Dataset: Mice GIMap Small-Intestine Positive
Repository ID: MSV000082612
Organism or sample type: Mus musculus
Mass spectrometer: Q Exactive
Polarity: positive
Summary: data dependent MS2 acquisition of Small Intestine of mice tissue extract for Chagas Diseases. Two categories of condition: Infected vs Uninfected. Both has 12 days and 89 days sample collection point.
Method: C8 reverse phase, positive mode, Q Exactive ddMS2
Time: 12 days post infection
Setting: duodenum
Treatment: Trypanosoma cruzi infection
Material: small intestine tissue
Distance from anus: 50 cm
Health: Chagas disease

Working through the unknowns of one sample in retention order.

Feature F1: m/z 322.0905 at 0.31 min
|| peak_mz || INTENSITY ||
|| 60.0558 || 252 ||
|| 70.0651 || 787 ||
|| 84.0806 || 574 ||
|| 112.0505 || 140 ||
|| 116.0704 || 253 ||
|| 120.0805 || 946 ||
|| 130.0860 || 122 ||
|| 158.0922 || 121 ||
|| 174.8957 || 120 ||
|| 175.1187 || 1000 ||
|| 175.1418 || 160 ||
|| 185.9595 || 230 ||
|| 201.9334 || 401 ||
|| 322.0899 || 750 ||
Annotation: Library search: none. No formula scored well. Low-mass fragments fit 158.0922 C6H12N3O2+, 130.0860 C6H12NO2+, 120.0805 C8H10N+, 116.0704 C5H10NO2+, 112.0505 C4H6N3O+, 84.0806 C5H10N+, 70.0651 C4H8N+. Commonly read as 120.0805 (phenylalanine immonium), 84.0806 (lysine or pipecolate immonium), 70.0651 (proline immonium), though other structures fit.

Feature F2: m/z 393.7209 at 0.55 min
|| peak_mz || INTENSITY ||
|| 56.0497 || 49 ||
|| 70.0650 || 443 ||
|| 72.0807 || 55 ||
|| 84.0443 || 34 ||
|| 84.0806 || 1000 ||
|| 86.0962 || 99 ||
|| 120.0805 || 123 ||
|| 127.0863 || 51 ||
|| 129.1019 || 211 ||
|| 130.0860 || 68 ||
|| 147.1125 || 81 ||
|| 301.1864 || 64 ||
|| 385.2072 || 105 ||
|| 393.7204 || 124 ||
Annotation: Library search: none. No formula scored well. Low-mass fragments fit 147.1125 C6H15N2O2+, 130.0860 C6H12NO2+, 129.1019 C6H13N2O+, 127.0863 C6H11N2O+, 120.0805 C8H10N+, 86.0962 C5H12N+, 84.0806 C5H10N+, 72.0807 C4H10N+, 70.0650 C4H8N+. Commonly read as 84.0806 (lysine or pipecolate immonium), 70.0650 (proline immonium), though other structures fit.

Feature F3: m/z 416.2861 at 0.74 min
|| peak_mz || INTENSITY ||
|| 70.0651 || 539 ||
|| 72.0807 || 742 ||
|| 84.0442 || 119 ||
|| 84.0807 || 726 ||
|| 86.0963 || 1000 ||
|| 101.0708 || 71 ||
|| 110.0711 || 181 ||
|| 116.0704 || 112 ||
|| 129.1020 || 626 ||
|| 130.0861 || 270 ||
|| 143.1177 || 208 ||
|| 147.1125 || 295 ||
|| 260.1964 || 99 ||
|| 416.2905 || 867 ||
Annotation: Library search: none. Ranked ion formulas (unconfirmed): C19H38N5O5+, score 0.37. Low-mass fragments fit 147.1125 C6H15N2O2+, 143.1177 C7H15N2O+, 130.0861 C6H12NO2+, 129.1020 C6H13N2O+, 116.0704 C5H10NO2+, 110.0711 C5H8N3+, 101.0708 C4H9N2O+, 86.0963 C5H12N+, 84.0807 C5H10N+, 84.0442 C4H6NO+, 72.0807 C4H10N+, 70.0651 C4H8N+. Commonly read as 110.0711 (histidine immonium), 86.0963 (leucine or isoleucine immonium), 84.0807 (lysine or pipecolate immonium), though other structures fit.

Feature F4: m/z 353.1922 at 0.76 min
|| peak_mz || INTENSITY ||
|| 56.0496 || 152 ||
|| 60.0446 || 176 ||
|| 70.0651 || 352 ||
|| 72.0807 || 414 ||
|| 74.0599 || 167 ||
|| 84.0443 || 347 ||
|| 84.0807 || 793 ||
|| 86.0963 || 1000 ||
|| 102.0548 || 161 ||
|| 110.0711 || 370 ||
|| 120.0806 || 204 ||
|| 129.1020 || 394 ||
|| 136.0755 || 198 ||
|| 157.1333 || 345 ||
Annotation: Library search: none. Ranked ion formulas (unconfirmed): C15H25N6O4+, score 0.32. Low-mass fragments fit 157.1333 C8H17N2O+, 136.0755 C8H10NO+, 129.1020 C6H13N2O+, 120.0806 C8H10N+, 110.0711 C5H8N3+, 102.0548 C4H8NO2+, 86.0963 C5H12N+, 84.0807 C5H10N+, 84.0443 C4H6NO+, 74.0599 C3H8NO+, 72.0807 C4H10N+, 70.0651 C4H8N+, 60.0446 C2H6NO+, 56.0496 C3H6N+. Commonly read as 136.0755 (tyrosine immonium), 120.0806 (phenylalanine immonium), 110.0711 (histidine immonium), though other structures fit.

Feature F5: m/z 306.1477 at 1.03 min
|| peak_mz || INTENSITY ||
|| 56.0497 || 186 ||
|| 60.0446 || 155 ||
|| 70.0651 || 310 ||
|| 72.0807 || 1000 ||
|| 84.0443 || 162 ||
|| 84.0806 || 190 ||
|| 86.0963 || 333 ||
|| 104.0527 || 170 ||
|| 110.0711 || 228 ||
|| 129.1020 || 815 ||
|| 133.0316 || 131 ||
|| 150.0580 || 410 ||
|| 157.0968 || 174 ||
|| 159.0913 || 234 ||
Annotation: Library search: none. Ranked ion formulas (unconfirmed): C12H24N3O4S+, score 0.82. If right, neutral C12H23N3O4S, [M+H]+. If C12H24N3O4S+: assigned ions: 159.0913 C10H11N2+, 157.0968 C7H13N2O2+, 150.0580 C5H12NO2S+, 133.0316 C5H9O2S+, 129.1020 C6H13N2O+, 110.0711 C5H8N3+, 104.0527 C4H10NS+, 86.0963 C5H12N+, 84.0806 C5H10N+, 84.0443 C4H6NO+, 72.0807 C4H10N+, 70.0651 C4H8N+, 60.0446 C2H6NO+, 56.0497 C3H6N+.

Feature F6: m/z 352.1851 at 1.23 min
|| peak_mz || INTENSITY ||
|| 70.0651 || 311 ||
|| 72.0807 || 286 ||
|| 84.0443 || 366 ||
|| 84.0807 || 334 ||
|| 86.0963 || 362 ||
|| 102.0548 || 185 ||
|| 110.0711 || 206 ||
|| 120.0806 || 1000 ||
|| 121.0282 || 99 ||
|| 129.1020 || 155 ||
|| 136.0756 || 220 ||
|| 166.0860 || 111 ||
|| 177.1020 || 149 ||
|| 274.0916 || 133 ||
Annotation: C17H26N3O5+; most likely C17H25N3O5 as [M+H]+. No structure assigned. Confidence 0.76.
Peaks: 70.0651 = C4H8N+ | 72.0807 = C4H10N+ | 84.0443 = C4H6NO+ | 84.0807 = C5H10N+ | 86.0963 = C5H12N+ | 102.0548 = C4H8NO2+ | 110.0711 = C5H8N3+ | 120.0806 = C8H10N+ | 121.0282 = C7H5O2+ | 129.1020 = C6H13N2O+ | 136.0756 = C8H10NO+ | 166.0860 = C9H12NO2+ | 177.1020 = C10H13N2O+

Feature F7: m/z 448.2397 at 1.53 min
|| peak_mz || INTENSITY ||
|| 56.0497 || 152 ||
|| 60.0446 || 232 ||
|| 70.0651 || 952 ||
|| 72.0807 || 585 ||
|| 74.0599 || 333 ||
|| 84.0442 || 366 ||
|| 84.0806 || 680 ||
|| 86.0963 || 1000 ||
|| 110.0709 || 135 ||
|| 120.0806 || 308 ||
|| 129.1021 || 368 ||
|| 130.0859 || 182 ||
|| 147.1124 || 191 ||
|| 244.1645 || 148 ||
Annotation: Best ion formula, uncertain: C18H34N5O8+. Confidence 0.55.
Peaks: 56.0497 = C3H6N+ | 60.0446 = C2H6NO+ | 70.0651 = C4H8N+ | 72.0807 = C4H10N+ | 74.0599 = C3H8NO+ | 84.0442 = C4H6NO+ | 84.0806 = C5H10N+ | 86.0963 = C5H12N+ | 110.0709 = C5H8N3+ | 120.0806 = C8H10N+ | 129.1021 = C6H13N2O+ | 130.0859 = C6H12NO2+ | 147.1124 = C6H15N2O2+ | 244.1645 = C11H22N3O3+

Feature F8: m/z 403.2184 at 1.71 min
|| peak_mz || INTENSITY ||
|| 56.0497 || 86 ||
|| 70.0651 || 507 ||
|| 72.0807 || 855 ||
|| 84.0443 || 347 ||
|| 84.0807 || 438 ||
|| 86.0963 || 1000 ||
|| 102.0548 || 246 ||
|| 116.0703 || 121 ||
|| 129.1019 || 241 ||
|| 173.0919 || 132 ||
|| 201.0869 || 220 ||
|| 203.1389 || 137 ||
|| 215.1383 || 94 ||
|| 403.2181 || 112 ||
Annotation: C17H31N4O7+; most likely C17H30N4O7 as [M+H]+. No structure assigned. A better scan would help confirm this. Confidence 0.91.
Peaks: 56.0497 = C3H6N+ | 70.0651 = C4H8N+ | 72.0807 = C4H10N+ | 84.0443 = C4H6NO+ | 84.0807 = C5H10N+ | 86.0963 = C5H12N+ | 102.0548 = C4H8NO2+ | 116.0703 = C5H10NO2+ | 129.1019 = C6H13N2O+ | 173.0919 = C7H13N2O3+ | 201.0869 = C8H13N2O4+ | 203.1389 = C9H19N2O3+ | 215.1383 = C10H19N2O3+ | 403.2181 = C17H31N4O7+ precursor

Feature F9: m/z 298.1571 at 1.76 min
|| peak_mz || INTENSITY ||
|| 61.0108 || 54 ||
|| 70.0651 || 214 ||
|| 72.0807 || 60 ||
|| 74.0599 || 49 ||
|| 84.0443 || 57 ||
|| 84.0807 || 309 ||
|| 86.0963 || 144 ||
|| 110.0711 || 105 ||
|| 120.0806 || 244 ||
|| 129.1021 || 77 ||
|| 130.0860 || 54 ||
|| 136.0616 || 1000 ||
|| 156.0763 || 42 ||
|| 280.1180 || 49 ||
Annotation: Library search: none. No formula scored well. Low-mass fragments fit 130.0860 C6H12NO2+, 129.1021 C6H13N2O+, 120.0806 C8H10N+, 110.0711 C5H8N3+, 86.0963 C5H12N+, 84.0807 C5H10N+, 84.0443 C4H6NO+, 72.0807 C4H10N+, 70.0651 C4H8N+. Commonly read as 120.0806 (phenylalanine immonium), 84.0807 (lysine or pipecolate immonium), 70.0651 (proline immonium), though other structures fit.

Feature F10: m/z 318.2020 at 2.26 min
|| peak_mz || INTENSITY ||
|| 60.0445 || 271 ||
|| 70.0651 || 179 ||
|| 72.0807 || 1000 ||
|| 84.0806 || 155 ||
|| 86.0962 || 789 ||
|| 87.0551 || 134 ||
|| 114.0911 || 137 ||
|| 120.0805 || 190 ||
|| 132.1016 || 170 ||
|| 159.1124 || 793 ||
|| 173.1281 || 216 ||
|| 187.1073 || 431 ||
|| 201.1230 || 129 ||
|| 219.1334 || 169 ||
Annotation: Tentatively Ser-Val-Leu, CC(C)CC(NC(=O)C(NC(=O)C(N)CO)C(C)C)C(=O)O or a related isomer (C14H27N3O5, [M+H]+). Class: Carboxylic acids and derivatives. Confidence 0.51.
Peaks: 60.0445 = C2H6NO+ | 70.0651 = C4H8N+ | 72.0807 = C4H10N+ | 84.0806 = C5H10N+ | 86.0962 = C5H12N+ | 87.0551 = C3H7N2O+ | 114.0911 = C6H12NO+ | 120.0805 = C8H10N+ | 132.1016 = C6H14NO2+ | 159.1124 = C7H15N2O2+ | 173.1281 = C8H17N2O2+ | 187.1073 = C8H15N2O3+ | 201.1230 = C9H17N2O3+ | 219.1334 = C9H19N2O4+ (C5H9NO lost)
Chance of each structure for C14H27N3O5 [M+H]+: Ser-Val-Ile, CCC(C)C(NC(=O)C(NC(=O)C(N)CO)C(C)C)C(=O)O 20% | Ser-Val-Leu, CC(C)CC(NC(=O)C(NC(=O)C(N)CO)C(C)C)C(=O)O 15% | Ser-Leu-Val, CC(C)CC(NC(=O)C(N)CO)C(=O)NC(C(=O)O)C(C)C 7% | other 58%

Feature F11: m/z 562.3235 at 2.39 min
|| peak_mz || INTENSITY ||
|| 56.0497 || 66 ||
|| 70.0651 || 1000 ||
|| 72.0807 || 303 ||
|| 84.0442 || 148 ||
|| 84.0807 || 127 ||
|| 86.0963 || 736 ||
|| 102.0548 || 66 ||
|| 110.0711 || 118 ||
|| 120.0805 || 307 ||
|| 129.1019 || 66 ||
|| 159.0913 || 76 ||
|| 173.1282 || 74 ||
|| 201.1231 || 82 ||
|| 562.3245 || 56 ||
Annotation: Composition C28H44N5O7+; not identified further. Class: Polypeptides. A better scan would help confirm this. Confidence 0.94.
Peaks: 56.0497 = C3H6N+ | 70.0651 = C4H8N+ | 72.0807 = C4H10N+ | 84.0442 = C4H6NO+ | 84.0807 = C5H10N+ | 86.0963 = C5H12N+ | 102.0548 = C4H8NO2+ | 110.0711 = C5H8N3+ | 120.0805 = C8H10N+ | 129.1019 = C6H13N2O+ | 159.0913 = C10H11N2+ | 173.1282 = C8H17N2O2+ | 201.1231 = C9H17N2O3+ | 562.3245 = C28H44N5O7+ precursor

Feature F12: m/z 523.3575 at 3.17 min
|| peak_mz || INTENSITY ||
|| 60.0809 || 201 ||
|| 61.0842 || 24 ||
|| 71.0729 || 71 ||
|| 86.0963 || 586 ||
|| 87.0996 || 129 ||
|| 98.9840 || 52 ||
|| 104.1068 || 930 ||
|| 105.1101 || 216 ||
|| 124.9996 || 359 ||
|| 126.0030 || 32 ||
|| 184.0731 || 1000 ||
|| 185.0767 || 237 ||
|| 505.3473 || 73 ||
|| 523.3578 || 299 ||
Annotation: Composition C26H53NO7P+; not identified further. Class: Glycerophospholipids. The selected precursor is its M+1 isotope peak. Confidence 0.98.

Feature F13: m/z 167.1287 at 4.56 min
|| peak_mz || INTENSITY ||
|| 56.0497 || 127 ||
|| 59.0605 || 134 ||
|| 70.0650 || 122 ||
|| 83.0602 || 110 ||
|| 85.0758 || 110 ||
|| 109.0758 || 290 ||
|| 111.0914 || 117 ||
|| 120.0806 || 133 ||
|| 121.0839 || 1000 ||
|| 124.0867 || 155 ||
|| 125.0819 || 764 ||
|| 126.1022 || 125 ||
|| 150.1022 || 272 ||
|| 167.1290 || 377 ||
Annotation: Composition C8H15N4+; not identified further. Confidence 0.98.
Peaks: 56.0497 = C3H6N+ | 59.0605 = C2H7N2+ | 70.0650 = C4H8N+ (C4H7N3 lost) | 83.0602 = C4H7N2+ (C4H8N2 lost) | 85.0758 = C4H9N2+ (C4H6N2 lost) | 109.0758 = C6H9N2+ (C2H6N2 lost) | 111.0914 = C6H11N2+ (C2H4N2 lost) | 124.0867 = C6H10N3+ (C2H5N lost) | 125.0819 = C5H9N4+ (C3H6 lost) | 126.1022 = C6H12N3+ (C2H3N lost) | 150.1022 = C8H12N3+ (NH3 lost) | 167.1290 = C8H15N4+ precursor

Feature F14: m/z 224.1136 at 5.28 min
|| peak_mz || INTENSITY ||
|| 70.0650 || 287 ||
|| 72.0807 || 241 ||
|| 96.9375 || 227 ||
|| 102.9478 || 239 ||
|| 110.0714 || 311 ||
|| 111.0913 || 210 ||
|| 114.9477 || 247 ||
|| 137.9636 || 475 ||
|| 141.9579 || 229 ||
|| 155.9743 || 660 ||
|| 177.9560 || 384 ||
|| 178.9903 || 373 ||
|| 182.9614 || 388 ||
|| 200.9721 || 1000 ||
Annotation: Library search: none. No formula scored well. Low-mass fragments fit 111.0913 C6H11N2+, 72.0807 C4H10N+, 70.0650 C4H8N+. Commonly read as 70.0650 (proline immonium), though other structures fit.

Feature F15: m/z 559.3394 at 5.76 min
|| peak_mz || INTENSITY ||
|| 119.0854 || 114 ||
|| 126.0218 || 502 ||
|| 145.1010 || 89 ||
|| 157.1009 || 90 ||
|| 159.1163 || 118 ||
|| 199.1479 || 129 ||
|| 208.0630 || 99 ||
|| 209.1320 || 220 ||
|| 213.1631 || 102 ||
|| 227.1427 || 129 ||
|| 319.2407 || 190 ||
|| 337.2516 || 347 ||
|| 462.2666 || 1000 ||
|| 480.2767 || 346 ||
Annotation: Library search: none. Ranked ion formulas (unconfirmed): C28H51N2O7S+, score 0.14. Low-mass fragments fit 159.1163 C12H15+, 157.1009 C12H13+, 145.1010 C11H13+, 119.0854 C9H11+.

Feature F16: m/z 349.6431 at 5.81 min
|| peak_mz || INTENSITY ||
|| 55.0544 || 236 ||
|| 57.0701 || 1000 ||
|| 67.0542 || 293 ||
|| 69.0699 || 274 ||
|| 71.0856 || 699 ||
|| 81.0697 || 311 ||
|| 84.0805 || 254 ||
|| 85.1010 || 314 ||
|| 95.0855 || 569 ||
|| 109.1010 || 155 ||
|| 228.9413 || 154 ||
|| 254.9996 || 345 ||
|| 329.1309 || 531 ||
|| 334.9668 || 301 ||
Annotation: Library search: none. No formula scored well. Low-mass fragments fit 109.1010 C8H13+, 95.0855 C7H11+, 85.1010 C6H13+, 84.0805 C5H10N+, 81.0697 C6H9+, 71.0856 C5H11+, 69.0699 C5H9+, 67.0542 C5H7+, 57.0701 C4H9+, 55.0544 C4H7+. Commonly read as 84.0805 (lysine or pipecolate immonium), though other structures fit.

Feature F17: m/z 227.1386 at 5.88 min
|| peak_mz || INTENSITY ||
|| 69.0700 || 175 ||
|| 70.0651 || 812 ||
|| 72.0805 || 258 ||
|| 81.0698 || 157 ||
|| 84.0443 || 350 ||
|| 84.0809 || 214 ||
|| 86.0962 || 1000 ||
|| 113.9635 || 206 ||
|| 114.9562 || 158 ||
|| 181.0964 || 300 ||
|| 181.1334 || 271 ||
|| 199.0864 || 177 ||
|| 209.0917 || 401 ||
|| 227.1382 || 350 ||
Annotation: C11H19N2O3+; most likely C11H18N2O3 as [M+H]+. No structure assigned. Class: Carboxylic acids and derivatives. Confidence 0.82.
Peaks: 69.0700 = C5H9+ | 70.0651 = C4H8N+ | 72.0805 = C4H10N+ | 81.0698 = C6H9+ | 84.0443 = C4H6NO+ | 84.0809 = C5H10N+ | 86.0962 = C5H12N+ | 181.0964 = C9H13N2O2+ (C2H6O lost) | 181.1334 = C10H17N2O+ (CH2O2 lost) | 227.1382 = C11H19N2O3+ precursor

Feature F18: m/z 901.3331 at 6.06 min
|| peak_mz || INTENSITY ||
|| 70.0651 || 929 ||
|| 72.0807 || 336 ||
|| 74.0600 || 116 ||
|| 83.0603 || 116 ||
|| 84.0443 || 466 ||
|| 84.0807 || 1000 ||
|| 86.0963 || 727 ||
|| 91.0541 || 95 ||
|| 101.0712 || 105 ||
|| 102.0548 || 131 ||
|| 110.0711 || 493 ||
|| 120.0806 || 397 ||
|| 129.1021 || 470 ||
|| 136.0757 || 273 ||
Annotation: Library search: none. No formula scored well. Low-mass fragments fit 136.0757 C8H10NO+, 129.1021 C6H13N2O+, 120.0806 C8H10N+, 110.0711 C5H8N3+, 102.0548 C4H8NO2+, 101.0712 C4H9N2O+, 91.0541 C7H7+, 86.0963 C5H12N+, 84.0807 C5H10N+, 84.0443 C4H6NO+, 83.0603 C4H7N2+, 74.0600 C3H8NO+, 72.0807 C4H10N+, 70.0651 C4H8N+. Commonly read as 136.0757 (tyrosine immonium), 120.0806 (phenylalanine immonium), 110.0711 (histidine immonium), though other structures fit.

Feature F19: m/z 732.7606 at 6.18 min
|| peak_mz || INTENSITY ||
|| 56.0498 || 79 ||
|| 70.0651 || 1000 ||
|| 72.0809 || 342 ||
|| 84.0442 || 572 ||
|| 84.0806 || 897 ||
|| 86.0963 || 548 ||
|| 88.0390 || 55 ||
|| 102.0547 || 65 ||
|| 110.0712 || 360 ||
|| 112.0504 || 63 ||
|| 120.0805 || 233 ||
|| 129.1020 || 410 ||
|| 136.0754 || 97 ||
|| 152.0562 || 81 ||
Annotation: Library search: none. Ranked ion formulas (unconfirmed): C49H98NO2+, score 0.17. Low-mass fragments fit 136.0754 C8H10NO+, 129.1020 C6H13N2O+, 120.0805 C8H10N+, 112.0504 C4H6N3O+, 110.0712 C5H8N3+, 102.0547 C4H8NO2+, 88.0390 C3H6NO2+, 86.0963 C5H12N+, 84.0806 C5H10N+, 84.0442 C4H6NO+, 72.0809 C4H10N+, 70.0651 C4H8N+, 56.0498 C3H6N+. Commonly read as 120.0805 (phenylalanine immonium), 110.0712 (histidine immonium), 86.0963 (leucine or isoleucine immonium), though other structures fit.

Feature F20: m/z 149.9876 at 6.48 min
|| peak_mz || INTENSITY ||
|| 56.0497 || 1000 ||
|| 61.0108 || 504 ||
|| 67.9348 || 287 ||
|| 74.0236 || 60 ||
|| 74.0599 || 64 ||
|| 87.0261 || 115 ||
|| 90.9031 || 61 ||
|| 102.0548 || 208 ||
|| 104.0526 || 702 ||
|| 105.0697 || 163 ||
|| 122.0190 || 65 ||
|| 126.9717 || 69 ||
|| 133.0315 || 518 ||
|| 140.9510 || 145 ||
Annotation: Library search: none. No formula scored well.

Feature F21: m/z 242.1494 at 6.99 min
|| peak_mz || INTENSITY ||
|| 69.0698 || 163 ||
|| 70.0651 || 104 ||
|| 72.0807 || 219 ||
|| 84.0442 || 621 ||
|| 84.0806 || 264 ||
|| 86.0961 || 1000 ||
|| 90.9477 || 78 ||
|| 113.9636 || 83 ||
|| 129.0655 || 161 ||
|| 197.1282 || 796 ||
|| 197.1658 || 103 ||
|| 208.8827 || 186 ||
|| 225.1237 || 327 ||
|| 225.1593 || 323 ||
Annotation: Tentatively CC(C)CC1NC(=O)C(CCC(N)=O)NC1=O or a related isomer (C11H19N3O3, [M+H]+). Class: Carboxylic acids and derivatives. Confidence 0.52.
Peaks: 69.0698 = C5H9+ | 70.0651 = C4H8N+ | 72.0807 = C4H10N+ | 84.0442 = C4H6NO+ | 84.0806 = C5H10N+ | 86.0961 = C5H12N+ | 129.0655 = C5H9N2O2+ | 197.1282 = C10H17N2O2+ (CH3NO lost) | 225.1237 = C11H17N2O3+ (NH3 lost)
Chance of each structure for C11H19N3O3 [M+H]+: CC(C)CC1NC(=O)C(CCC(N)=O)NC1=O 30% | 3-(5-butan-2-yl-3,6-dioxopiperazin-2-yl)propanamide, CCC(C)C1NC(=O)C(CCC(N)=O)NC1=O (in silico) 3% | other 67%
